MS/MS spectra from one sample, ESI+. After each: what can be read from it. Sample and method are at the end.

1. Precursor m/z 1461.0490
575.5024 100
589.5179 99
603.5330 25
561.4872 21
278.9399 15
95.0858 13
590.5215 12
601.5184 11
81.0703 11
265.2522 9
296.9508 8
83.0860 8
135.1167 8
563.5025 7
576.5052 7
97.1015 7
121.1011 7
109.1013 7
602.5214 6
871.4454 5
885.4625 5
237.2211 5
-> Low-mass fragments fit 135.1167 C10H15+, 121.1011 C9H13+, 109.1013 C8H13+, 97.1015 C7H13+, 95.0858 C7H11+, 83.0860 C6H11+, 81.0703 C6H9+. RT = 16.6 min Collision energy 25.

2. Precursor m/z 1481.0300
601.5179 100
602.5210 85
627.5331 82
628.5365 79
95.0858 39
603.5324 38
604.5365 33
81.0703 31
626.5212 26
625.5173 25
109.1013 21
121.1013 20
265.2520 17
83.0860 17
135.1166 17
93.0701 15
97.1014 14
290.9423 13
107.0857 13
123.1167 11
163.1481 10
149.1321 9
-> Low-mass fragments fit 163.1481 C12H19+, 149.1321 C11H17+, 135.1166 C10H15+, 123.1167 C9H15+, 121.1013 C9H13+, 109.1013 C8H13+, 107.0857 C8H11+, 97.1014 C7H13+, 95.0858 C7H11+, 93.0701 C7H9+, 83.0860 C6H11+, 81.0703 C6H9+. RT = 16.6 min Collision energy 25.

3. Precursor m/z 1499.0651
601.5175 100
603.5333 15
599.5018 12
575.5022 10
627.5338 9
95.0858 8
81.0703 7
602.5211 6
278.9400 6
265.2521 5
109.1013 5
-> Best ion formula, uncertain: C83H154NO17P2+. Some main peaks are unassigned, so the spectrum may be mixed. RT = 16.5 min Collision energy 25.

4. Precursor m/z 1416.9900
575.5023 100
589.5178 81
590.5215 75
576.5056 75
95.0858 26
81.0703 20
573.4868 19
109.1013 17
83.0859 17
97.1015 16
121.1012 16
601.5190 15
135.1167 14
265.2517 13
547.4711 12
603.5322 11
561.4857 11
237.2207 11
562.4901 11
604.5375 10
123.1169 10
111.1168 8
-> Best ion formula, uncertain: C77H144NO17P2+. This ion alone may not settle the call. Some main peaks are unassigned, so the spectrum may be mixed. RT = 16.5 min Collision energy 25.

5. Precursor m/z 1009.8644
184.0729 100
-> Best ion formula, uncertain: C60H118N2O7P+. Estimated probability 0.83. RT = 16.5 min Collision energy 25.
Annotated peaks: 184.0729 C5H15NO4P+

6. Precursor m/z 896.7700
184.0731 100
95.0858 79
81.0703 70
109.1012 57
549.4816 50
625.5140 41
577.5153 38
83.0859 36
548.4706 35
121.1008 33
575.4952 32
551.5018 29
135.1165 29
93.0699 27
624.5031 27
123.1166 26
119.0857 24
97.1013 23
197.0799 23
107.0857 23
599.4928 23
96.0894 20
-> Low-mass fragments fit 135.1165 C10H15+, 123.1166 C9H15+, 121.1008 C9H13+, 119.0857 C9H11+, 109.1012 C8H13+, 107.0857 C8H11+, 97.1013 C7H13+, 95.0858 C7H11+, 93.0699 C7H9+, 83.0859 C6H11+, 81.0703 C6H9+. RT = 16.5 min Collision energy 25.

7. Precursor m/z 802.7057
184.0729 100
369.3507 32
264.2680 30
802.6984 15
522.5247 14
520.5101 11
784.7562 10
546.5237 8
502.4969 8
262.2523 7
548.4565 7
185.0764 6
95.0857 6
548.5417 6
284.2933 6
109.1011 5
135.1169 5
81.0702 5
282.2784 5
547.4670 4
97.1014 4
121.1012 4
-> Low-mass fragments fit 135.1169 C10H15+, 109.1011 C8H13+, 95.0857 C7H11+. RT = 16.5 min Collision energy 25.

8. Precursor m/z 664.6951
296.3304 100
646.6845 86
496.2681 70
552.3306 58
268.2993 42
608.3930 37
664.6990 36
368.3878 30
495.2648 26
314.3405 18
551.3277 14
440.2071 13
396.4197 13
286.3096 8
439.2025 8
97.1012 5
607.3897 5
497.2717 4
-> C44H90NO2+; most likely C44H89NO2 as [M+H]+. No structure assigned. Estimated probability 0.74. RT = 16.5 min Collision energy 25.
Annotated peaks: 97.1012 C7H13+; 268.2993 C18H38N+; 296.3304 C20H42N+; 368.3878 C24H50NO+; 396.4197 C26H54NO+; 646.6845 C44H88NO+ (H2O lost); 664.6990 C44H90NO2+ (precursor)

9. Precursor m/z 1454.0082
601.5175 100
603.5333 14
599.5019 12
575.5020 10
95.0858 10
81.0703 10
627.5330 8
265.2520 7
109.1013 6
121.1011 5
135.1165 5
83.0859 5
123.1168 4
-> Composition C81H147O17P2+; not identified further. Some main peaks are unassigned, so the spectrum may be mixed. RT = 16.5 min Collision energy 25.

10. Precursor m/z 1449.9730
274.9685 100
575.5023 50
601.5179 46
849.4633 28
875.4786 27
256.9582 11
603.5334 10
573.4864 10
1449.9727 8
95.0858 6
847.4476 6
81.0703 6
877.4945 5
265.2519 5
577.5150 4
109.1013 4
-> Best ion formula, uncertain: C79H144NaO17P2+. Some main peaks are unassigned, so the spectrum may be mixed. RT = 16.5 min Collision energy 25.

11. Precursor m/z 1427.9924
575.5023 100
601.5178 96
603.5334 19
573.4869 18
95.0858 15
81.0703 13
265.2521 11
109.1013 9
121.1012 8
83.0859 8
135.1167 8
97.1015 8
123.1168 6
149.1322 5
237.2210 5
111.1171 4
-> Composition C79H145O17P2+; not identified further. Some main peaks are unassigned, so the spectrum may be mixed. RT = 16.5 min Collision energy 25.

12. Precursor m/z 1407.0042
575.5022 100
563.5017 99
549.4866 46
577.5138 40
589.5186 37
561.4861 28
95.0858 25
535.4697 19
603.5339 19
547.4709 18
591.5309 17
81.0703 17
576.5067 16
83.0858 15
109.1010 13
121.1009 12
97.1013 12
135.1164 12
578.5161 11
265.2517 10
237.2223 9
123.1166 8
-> Low-mass fragments fit 135.1164 C10H15+, 123.1166 C9H15+, 121.1009 C9H13+, 109.1010 C8H13+, 97.1013 C7H13+, 95.0858 C7H11+, 83.0858 C6H11+, 81.0703 C6H9+. RT = 16.5 min Collision energy 25.

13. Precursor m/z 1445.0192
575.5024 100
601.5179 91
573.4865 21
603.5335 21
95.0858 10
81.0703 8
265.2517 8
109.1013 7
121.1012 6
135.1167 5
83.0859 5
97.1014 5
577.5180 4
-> Composition C79H148NO17P2+; not identified further. Some main peaks are unassigned, so the spectrum may be mixed. RT = 16.5 min Collision energy 25.

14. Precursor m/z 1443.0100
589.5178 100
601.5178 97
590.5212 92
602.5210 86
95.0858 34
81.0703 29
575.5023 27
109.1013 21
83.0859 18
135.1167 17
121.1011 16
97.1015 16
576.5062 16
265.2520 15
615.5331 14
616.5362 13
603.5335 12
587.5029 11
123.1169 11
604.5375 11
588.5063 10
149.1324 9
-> Low-mass fragments fit 149.1324 C11H17+, 135.1167 C10H15+, 123.1169 C9H15+, 121.1011 C9H13+, 109.1013 C8H13+, 97.1015 C7H13+, 95.0858 C7H11+, 83.0859 C6H11+, 81.0703 C6H9+. RT = 16.6 min Collision energy 25.

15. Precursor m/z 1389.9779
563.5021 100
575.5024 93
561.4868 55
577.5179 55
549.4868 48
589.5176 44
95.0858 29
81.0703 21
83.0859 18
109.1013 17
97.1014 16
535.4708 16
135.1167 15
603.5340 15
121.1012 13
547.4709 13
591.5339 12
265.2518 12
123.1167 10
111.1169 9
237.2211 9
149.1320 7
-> Low-mass fragments fit 135.1167 C10H15+, 123.1167 C9H15+, 121.1012 C9H13+, 111.1169 C8H15+, 109.1013 C8H13+, 97.1014 C7H13+, 95.0858 C7H11+, 83.0859 C6H11+, 81.0703 C6H9+. RT = 16.6 min Collision energy 25.

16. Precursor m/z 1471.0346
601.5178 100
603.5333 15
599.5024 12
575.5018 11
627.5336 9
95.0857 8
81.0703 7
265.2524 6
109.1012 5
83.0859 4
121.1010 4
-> Composition C81H150NO17P2+; not identified further. Some main peaks are unassigned, so the spectrum may be mixed. RT = 16.5 min Collision energy 25.

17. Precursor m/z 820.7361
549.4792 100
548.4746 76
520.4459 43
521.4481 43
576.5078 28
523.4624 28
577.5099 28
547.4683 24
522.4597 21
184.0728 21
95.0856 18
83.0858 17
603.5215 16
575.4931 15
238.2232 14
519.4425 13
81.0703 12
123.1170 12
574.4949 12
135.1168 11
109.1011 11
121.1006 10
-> Best ion formula, uncertain: C51H98NO6+. RT = 16.5 min Collision energy 25.

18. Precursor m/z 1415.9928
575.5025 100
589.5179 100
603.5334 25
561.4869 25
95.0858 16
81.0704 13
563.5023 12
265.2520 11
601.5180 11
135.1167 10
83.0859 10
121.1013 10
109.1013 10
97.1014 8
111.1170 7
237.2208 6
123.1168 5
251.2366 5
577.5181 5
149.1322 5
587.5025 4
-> Low-mass fragments fit 135.1167 C10H15+, 123.1168 C9H15+, 121.1013 C9H13+, 111.1170 C8H15+, 109.1013 C8H13+, 97.1014 C7H13+, 95.0858 C7H11+, 83.0859 C6H11+, 81.0704 C6H9+. RT = 16.6 min Collision energy 25.

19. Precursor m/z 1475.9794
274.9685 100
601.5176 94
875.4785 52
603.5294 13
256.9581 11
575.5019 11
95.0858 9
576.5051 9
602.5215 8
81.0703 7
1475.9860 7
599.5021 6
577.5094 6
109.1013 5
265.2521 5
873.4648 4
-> Best ion formula, uncertain: C81H144NaO17P2+. The selected precursor is its M+2 isotope peak. RT = 16.5 min Collision energy 25.

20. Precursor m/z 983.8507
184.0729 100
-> Tentatively CCCCCCCCCCCC=CC(OC(=O)CCCCCCCCCCCCCCCC)C(COP(=O)([O-])OCC[N+](C)(C)C)NC(=O)CCCCCCCCCCCCCCCCCCC or a related isomer (C58H115N2O7P, [M+H]+). Estimated probability 0.51. RT = 16.5 min Collision energy 25.
Annotated peaks: 184.0729 C5H15NO4P+

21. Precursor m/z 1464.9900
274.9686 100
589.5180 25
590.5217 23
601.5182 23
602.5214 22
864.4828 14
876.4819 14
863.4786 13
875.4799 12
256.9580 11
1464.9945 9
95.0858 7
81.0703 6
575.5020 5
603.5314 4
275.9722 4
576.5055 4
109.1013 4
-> Best ion formula, uncertain: C79H145NNaO17P2+. This ion alone may not settle the call. Some main peaks are unassigned, so the spectrum may be mixed. RT = 16.6 min Collision energy 25.

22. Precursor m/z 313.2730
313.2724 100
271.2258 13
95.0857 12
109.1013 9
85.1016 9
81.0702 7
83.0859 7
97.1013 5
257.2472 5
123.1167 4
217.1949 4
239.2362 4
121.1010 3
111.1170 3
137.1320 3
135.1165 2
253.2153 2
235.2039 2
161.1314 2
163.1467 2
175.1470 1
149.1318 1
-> Composition C19H37O3+; not identified further. Possibly formed in the source. Estimated probability 1.00. RT = 16.5 min Collision energy 25.
Annotated peaks: 81.0702 C6H9+; 83.0859 C6H11+; 85.1016 C6H13+; 95.0857 C7H11+; 97.1013 C7H13+; 109.1013 C8H13+; 111.1170 C8H15+; 121.1010 C9H13+; 123.1167 C9H15+; 135.1165 C10H15+; 137.1320 C10H17+; 149.1318 C11H17+; 217.1949 C16H25+ (C3H12O3 lost); 239.2362 C16H31O+ (C3H6O2 lost); 257.2472 C16H33O2+ (C3H4O lost); 313.2724 C19H37O3+ (precursor)

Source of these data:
Species: Homo sapiens
MS platform: ABI Sciex 6600 TripleTOF
Study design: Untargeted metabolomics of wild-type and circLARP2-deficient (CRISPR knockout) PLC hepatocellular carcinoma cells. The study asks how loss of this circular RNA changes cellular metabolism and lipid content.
Genotype: wild type
Strain: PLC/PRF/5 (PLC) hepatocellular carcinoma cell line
Material: Cultured cells
Sample: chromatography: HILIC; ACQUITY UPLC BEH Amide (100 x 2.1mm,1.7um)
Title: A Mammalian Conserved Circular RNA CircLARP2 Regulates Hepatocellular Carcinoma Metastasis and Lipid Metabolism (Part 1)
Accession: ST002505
